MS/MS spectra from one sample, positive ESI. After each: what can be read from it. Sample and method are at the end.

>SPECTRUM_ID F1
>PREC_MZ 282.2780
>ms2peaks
45.0337: 999 "C2H5O+"
86.0563: 105
100.9323: 333
116.9271: 272
141.9694: 254
256.0649: 79
282.2790: 307 "C18H36NO+ precursor"
Assignment: Best ion formula, uncertain: C18H36NO+. Estimated probability 0.79. Retention time: 0.5 min. CE 20.

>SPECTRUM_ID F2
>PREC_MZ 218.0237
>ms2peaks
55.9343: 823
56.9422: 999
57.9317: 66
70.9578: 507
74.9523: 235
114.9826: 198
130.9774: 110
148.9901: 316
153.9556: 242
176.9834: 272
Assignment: Likely inorganic or metal-containing ion. Estimated probability 0.80. Retention time: 0.5 min. CE 20.

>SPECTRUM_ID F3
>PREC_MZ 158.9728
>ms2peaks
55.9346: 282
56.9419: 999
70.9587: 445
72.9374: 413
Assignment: Likely inorganic or metal-containing ion. Estimated probability 0.80. Retention time: 0.5 min. CE 20.

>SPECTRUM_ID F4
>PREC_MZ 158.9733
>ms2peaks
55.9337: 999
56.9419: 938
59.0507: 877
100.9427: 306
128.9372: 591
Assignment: Likely inorganic or metal-containing ion. Estimated probability 0.65. Retention time: 0.5 min. CE 20.

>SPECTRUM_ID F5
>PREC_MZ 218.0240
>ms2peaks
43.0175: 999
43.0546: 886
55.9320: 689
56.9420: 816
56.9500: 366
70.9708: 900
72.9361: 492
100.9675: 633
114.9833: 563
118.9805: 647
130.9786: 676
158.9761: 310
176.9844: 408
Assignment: Likely inorganic or metal-containing ion. Estimated probability 0.65. Retention time: 0.5 min. CE 20.

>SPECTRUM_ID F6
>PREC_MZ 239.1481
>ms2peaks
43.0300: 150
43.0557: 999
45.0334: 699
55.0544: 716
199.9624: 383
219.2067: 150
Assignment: Small ions: 55.0544 C4H7+, 45.0334 C2H5O+. Formula: undetermined. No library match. Retention time: 0.5 min. CE 20.

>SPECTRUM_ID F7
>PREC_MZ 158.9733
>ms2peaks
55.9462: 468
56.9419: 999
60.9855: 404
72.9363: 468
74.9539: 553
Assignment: Likely inorganic or metal-containing ion. Estimated probability 0.80. Retention time: 0.5 min. CE 20.

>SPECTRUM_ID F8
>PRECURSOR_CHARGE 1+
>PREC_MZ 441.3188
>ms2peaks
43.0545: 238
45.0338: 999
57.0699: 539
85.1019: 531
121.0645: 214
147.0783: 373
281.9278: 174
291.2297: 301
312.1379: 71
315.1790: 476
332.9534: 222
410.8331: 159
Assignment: Small ions: 121.0645 C8H9O+, 57.0699 C4H9+, 45.0338 C2H5O+, 43.0545 C3H7+. Formula: undetermined. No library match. Retention time: 0.5 min. CE 20.

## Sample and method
Species: Homo sapiens
Instrument: Bruker TIMS tof MS
Preparation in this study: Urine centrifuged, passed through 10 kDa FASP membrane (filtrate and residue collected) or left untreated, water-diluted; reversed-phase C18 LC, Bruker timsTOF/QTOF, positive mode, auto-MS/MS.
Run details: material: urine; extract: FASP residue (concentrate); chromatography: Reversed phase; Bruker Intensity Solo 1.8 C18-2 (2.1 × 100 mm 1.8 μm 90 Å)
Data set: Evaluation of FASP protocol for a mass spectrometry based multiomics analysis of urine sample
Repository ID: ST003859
